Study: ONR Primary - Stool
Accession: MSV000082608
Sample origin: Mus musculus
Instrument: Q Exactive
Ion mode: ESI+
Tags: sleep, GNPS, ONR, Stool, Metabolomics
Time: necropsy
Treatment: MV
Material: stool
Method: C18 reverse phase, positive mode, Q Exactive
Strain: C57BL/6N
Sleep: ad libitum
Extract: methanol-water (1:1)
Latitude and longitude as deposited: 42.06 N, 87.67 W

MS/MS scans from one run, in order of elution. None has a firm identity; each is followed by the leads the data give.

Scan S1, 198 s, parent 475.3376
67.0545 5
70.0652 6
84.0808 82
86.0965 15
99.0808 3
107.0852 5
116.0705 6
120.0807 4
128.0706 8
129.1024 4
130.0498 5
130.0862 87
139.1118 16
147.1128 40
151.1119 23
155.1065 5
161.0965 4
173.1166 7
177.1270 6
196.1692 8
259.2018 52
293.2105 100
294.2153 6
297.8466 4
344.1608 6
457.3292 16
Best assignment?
Tentative formulas, best first: C24H47N2O7+ (score 0.60, explains 85%). The first would be C24H46N2O7 as [M+H]+. Assuming C24H47N2O7+: fragments: 457.3292 C24H45N2O6+, 259.2018 C13H27N2O3+, 196.1692 C12H22NO+, 177.1270 C12H17O+, 173.1166 C9H17O3+, 155.1065 C9H15O2+, 151.1119 C10H15O+, 147.1128 C6H15N2O2+, 139.1118 C9H15O+, 130.0862 C6H12NO2+, 130.0498 C5H8NO3+, 128.0706 C6H10NO2+, 116.0705 C5H10NO2+, 107.0852 C8H11+, 86.0965 C5H12N+, 84.0808 C5H10N+, 70.0652 C4H8N+, 67.0545 C5H7+.

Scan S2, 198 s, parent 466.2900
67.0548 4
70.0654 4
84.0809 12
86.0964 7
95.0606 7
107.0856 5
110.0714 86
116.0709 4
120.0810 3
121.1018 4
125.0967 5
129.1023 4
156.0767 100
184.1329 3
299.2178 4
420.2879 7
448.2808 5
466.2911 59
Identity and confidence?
Ion formula probably C24H40N3O6+. (p = 0.64).
Peak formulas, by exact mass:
m/z 466.2911 C24H40N3O6+ (precursor)
m/z 448.2808 C24H38N3O5+
m/z 156.0767 C6H10N3O2+
m/z 125.0967 C8H13O+
m/z 110.0714 C5H8N3+
m/z 107.0856 C8H11+
m/z 95.0606 C5H7N2+
m/z 86.0964 C5H12N+
m/z 84.0809 C5H10N+
m/z 70.0654 C4H8N+

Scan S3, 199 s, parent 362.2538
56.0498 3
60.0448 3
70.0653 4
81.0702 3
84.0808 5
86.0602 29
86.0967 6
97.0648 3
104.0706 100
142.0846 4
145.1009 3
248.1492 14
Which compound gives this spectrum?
Ion formula probably C18H36NO6+. The call may need more than this one scan. (p = 0.59).
Peak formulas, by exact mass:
m/z 248.1492 C11H22NO5+

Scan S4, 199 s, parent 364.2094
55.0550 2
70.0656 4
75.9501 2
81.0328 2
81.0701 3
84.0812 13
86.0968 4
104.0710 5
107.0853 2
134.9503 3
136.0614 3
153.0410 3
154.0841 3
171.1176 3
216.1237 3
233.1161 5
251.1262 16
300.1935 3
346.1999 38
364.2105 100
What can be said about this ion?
Ion C18H31NNaO5+, likely [M+Na]+ of C18H31NO5; structure open. (p = 0.76).
Peak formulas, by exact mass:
m/z 364.2105 C18H31NNaO5+ (precursor)
m/z 346.1999 C18H29NNaO4+
m/z 300.1935 C17H27NNaO2+
m/z 251.1262 C12H20NaO4+
m/z 216.1237 C10H18NO4+
m/z 171.1176 C13H15+
m/z 154.0841 C6H13NNaO2+
m/z 107.0853 C8H11+
m/z 104.0710 C4H10NO2+
m/z 86.0968 C5H12N+
m/z 84.0812 C5H10N+
m/z 81.0701 C6H9+
m/z 81.0328 C5H5O+
m/z 70.0656 C4H8N+
m/z 55.0550 C4H7+

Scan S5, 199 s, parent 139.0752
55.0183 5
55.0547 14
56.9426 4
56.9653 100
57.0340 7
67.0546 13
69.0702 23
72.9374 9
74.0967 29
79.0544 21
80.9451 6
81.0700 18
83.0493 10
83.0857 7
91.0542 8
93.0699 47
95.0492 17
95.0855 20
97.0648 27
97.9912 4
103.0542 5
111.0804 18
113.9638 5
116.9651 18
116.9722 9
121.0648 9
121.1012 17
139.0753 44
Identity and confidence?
The ion is C8H11O2+. (p = 0.93).
Peak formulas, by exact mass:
m/z 139.0753 C8H11O2+ (precursor)
m/z 121.0648 C8H9O+
m/z 111.0804 C7H11O+
m/z 103.0542 C8H7+
m/z 97.0648 C6H9O+
m/z 95.0855 C7H11+
m/z 95.0492 C6H7O+
m/z 93.0699 C7H9+
m/z 91.0542 C7H7+
m/z 83.0857 C6H11+
m/z 83.0493 C5H7O+
m/z 81.0700 C6H9+
m/z 79.0544 C6H7+
m/z 69.0702 C5H9+
m/z 67.0546 C5H7+
m/z 57.0340 C3H5O+
m/z 55.0547 C4H7+
m/z 55.0183 C3H3O+

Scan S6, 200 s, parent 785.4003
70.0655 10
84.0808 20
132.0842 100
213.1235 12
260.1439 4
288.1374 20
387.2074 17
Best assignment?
Ion formula probably C38H57N8O8S+. (p = 0.80).
Peak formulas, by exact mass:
m/z 132.0842 C6H14NS+
m/z 84.0808 C5H10N+
m/z 70.0655 C4H8N+

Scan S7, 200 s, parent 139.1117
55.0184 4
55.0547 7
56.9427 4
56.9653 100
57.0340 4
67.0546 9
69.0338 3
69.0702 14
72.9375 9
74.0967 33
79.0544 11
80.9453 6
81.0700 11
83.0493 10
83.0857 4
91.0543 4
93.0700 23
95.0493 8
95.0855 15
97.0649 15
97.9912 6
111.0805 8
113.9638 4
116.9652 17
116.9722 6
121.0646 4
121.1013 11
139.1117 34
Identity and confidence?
The ion is C9H15O+.

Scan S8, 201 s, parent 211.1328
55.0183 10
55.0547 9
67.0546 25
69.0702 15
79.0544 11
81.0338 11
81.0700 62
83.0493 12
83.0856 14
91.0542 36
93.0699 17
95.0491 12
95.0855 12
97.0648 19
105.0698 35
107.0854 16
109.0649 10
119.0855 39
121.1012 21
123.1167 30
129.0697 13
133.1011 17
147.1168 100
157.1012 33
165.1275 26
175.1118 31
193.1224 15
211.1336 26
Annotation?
A weak lead: FA 12:2;O2, C12H20O4, [M+H-H2O]+. (p = 0.51).
Peak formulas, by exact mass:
m/z 211.1336 C12H19O3+ (precursor)
m/z 193.1224 C12H17O2+
m/z 175.1118 C12H15O+
m/z 165.1275 C11H17O+
m/z 157.1012 C12H13+
m/z 147.1168 C11H15+
m/z 133.1011 C10H13+
m/z 129.0697 C10H9+
m/z 123.1167 C9H15+
m/z 121.1012 C9H13+
m/z 119.0855 C9H11+
m/z 109.0649 C7H9O+
m/z 107.0854 C8H11+
m/z 105.0698 C8H9+
m/z 97.0648 C6H9O+
m/z 95.0855 C7H11+
m/z 95.0491 C6H7O+
m/z 93.0699 C7H9+
m/z 91.0542 C7H7+
m/z 83.0856 C6H11+
m/z 83.0493 C5H7O+
m/z 81.0700 C6H9+
m/z 81.0338 C5H5O+
m/z 79.0544 C6H7+
m/z 69.0702 C5H9+
m/z 67.0546 C5H7+
m/z 55.0547 C4H7+
m/z 55.0183 C3H3O+

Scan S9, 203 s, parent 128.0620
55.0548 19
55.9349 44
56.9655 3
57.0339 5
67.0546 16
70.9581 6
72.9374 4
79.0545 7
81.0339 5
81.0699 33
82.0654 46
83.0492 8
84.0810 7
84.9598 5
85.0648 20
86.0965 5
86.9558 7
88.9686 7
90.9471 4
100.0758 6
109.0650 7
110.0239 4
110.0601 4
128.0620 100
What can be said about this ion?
Low-mass fragments fit 67.0546 C5H7+.

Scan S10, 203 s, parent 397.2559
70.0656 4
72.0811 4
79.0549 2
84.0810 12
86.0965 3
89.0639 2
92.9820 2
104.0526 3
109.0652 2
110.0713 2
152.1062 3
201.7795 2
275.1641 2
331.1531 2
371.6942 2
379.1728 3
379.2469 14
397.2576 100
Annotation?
Losses from the precursor: H2O to 379.2469. Low-mass fragments fit 110.0713 C5H8N3+, 109.0652 C7H9O+, 86.0965 C5H12N+, 84.0810 C5H10N+, 79.0549 C6H7+, 72.0811 C4H10N+, 70.0656 C4H8N+. Possible markers: 86.0965 (leucine or isoleucine immonium), 84.0810 (lysine or pipecolate immonium), 70.0656 (proline immonium). Tentative formulas, best first: C18H33N6O4+ (score 0.37, explains 65%).

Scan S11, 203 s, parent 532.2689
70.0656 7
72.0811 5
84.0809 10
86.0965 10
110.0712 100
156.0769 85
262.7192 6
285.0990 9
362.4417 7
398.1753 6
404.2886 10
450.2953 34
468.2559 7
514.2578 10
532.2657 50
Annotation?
Low-mass fragments fit 156.0769 C6H10N3O2+, 110.0712 C5H8N3+, 86.0965 C5H12N+, 84.0809 C5H10N+, 72.0811 C4H10N+, 70.0656 C4H8N+. Possible markers: 110.0712 (histidine immonium). Tentative formulas, best first: C24H42N3O8S+ (score 0.09, explains 86%).

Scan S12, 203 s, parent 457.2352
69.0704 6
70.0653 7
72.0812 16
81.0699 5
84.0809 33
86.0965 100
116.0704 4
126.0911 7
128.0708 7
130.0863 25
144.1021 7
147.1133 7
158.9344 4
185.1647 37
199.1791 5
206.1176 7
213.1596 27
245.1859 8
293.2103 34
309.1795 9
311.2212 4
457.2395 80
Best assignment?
Low-mass fragments fit 144.1021 C7H14NO2+, 130.0863 C6H12NO2+, 128.0708 C6H10NO2+, 126.0911 C7H12NO+, 86.0965 C5H12N+, 84.0809 C5H10N+, 72.0812 C4H10N+, 70.0653 C4H8N+, 69.0704 C5H9+. Possible markers: 86.0965 (leucine or isoleucine immonium), 84.0809 (lysine or pipecolate immonium). Tentative formulas, best first: C22H37N2O6S+ (score 0.15, explains 97%).

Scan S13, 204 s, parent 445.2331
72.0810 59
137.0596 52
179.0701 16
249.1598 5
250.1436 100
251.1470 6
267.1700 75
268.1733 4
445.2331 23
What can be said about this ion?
Tentatively JBIR-94, COc1cc(CCC(=O)NCCCCNC(=O)CCc2ccc(O)c(OC)c2)ccc1O (C24H32N2O6, [M+H]+). Likely class: Phenols. (p = 0.70).
Peak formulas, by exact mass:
m/z 445.2331 C24H33N2O6+ (precursor)
m/z 267.1700 C14H23N2O3+
m/z 250.1436 C14H20NO3+
m/z 249.1598 C14H21N2O2+
m/z 179.0701 C10H11O3+
m/z 137.0596 C8H9O2+
m/z 72.0810 C4H10N+
Possible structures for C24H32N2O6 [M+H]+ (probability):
JBIR-94, COc1cc(CCC(=O)NCCCCNC(=O)CCc2ccc(O)c(OC)c2)ccc1O, p=0.70
not listed, p=0.30

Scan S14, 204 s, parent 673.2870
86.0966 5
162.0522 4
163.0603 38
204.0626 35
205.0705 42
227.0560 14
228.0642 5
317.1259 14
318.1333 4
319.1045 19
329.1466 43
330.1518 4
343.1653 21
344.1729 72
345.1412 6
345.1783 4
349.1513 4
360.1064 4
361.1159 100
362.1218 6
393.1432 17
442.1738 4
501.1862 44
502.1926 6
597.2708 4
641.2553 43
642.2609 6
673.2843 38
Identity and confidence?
Ion formula probably C34H42N4NaO9+. A better scan would help confirm this. (p = 0.71).
Peak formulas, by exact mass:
m/z 673.2843 C34H42N4NaO9+ (precursor)
m/z 641.2553 C33H38N4NaO8+
m/z 442.1738 C24H25N3NaO4+
m/z 344.1729 C20H23N3NaO+
m/z 318.1333 C17H20NO5+
m/z 204.0626 C9H11NNaO3+
m/z 163.0603 C6H11O5+
m/z 162.0522 C7H9NNaO2+
m/z 86.0966 C5H12N+

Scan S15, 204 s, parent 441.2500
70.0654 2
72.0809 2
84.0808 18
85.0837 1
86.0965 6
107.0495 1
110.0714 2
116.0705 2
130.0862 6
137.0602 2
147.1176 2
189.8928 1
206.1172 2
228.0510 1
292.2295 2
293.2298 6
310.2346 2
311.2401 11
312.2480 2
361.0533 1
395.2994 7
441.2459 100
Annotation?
Low-mass fragments fit 147.1176 C11H15+, 137.0602 C8H9O2+, 130.0862 C6H12NO2+, 116.0705 C5H10NO2+, 110.0714 C5H8N3+, 107.0495 C7H7O+, 86.0965 C5H12N+, 84.0808 C5H10N+, 72.0809 C4H10N+, 70.0654 C4H8N+. Possible markers: 86.0965 (leucine or isoleucine immonium), 84.0808 (lysine or pipecolate immonium).

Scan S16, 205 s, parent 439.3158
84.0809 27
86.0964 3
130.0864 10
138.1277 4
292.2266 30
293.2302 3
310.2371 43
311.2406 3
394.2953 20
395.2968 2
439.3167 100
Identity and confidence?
Ion formula probably C24H43N2O5+. A better scan would help confirm this. (p = 0.73).
Peak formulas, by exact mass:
m/z 439.3167 C24H43N2O5+ (precursor)
m/z 394.2953 C23H40NO4+
m/z 310.2371 C18H32NO3+
m/z 292.2266 C18H30NO2+
m/z 138.1277 C9H16N+
m/z 130.0864 C6H12NO2+
m/z 86.0964 C5H12N+
m/z 84.0809 C5H10N+

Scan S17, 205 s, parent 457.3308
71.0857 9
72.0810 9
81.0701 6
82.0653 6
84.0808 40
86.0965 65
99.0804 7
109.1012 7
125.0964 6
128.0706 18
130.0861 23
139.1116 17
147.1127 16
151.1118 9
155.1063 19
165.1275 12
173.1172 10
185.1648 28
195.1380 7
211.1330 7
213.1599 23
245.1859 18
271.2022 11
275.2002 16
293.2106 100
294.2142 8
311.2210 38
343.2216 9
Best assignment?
Low-mass fragments fit 173.1172 C9H17O3+, 165.1275 C11H17O+, 151.1118 C10H15O+, 147.1127 C6H15N2O2+, 139.1116 C9H15O+, 130.0861 C6H12NO2+, 128.0706 C6H10NO2+, 125.0964 C8H13O+, 109.1012 C8H13+, 99.0804 C6H11O+, 86.0965 C5H12N+, 84.0808 C5H10N+, 82.0653 C5H8N+, 81.0701 C6H9+, 72.0810 C4H10N+, 71.0857 C5H11+. Possible markers: 86.0965 (leucine or isoleucine immonium), 84.0808 (lysine or pipecolate immonium).

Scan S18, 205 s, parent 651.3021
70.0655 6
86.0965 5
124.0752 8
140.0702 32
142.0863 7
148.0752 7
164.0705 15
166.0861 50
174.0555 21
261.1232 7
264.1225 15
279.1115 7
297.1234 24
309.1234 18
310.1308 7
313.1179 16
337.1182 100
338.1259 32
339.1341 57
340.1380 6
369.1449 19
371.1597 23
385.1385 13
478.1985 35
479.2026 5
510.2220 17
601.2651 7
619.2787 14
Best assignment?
Ion C34H43N4O9+, likely [M+H]+ of C34H42N4O9; structure open. (p = 0.88).
Peak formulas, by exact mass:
m/z 619.2787 C33H39N4O8+
m/z 601.2651 C33H37N4O7+
m/z 510.2220 C27H32N3O7+
m/z 385.1385 C20H21N2O6+
m/z 371.1597 C20H23N2O5+
m/z 369.1449 C20H21N2O5+
m/z 339.1341 C19H19N2O4+
m/z 338.1259 C19H18N2O4+•
m/z 337.1182 C19H17N2O4+
m/z 313.1179 C17H17N2O4+
m/z 309.1234 C18H17N2O3+
m/z 297.1234 C17H17N2O3+
m/z 279.1115 C17H15N2O2+
m/z 264.1225 C14H18NO4+
m/z 261.1232 C14H17N2O3+
m/z 174.0555 C10H8NO2+
m/z 166.0861 C9H12NO2+
m/z 164.0705 C9H10NO2+
m/z 148.0752 C9H10NO+
m/z 142.0863 C7H12NO2+
m/z 140.0702 C7H10NO2+
m/z 124.0752 C7H10NO+
m/z 86.0965 C5H12N+
m/z 70.0655 C4H8N+

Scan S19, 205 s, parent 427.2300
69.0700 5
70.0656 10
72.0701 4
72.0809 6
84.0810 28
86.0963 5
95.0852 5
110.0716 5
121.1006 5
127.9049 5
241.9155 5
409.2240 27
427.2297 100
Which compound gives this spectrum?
Low-mass fragments fit 121.1006 C9H13+, 95.0852 C7H11+, 86.0963 C5H12N+, 84.0810 C5H10N+, 72.0809 C4H10N+, 70.0656 C4H8N+, 69.0700 C5H9+. Possible markers: 86.0963 (leucine or isoleucine immonium), 84.0810 (lysine or pipecolate immonium), 70.0656 (proline immonium).
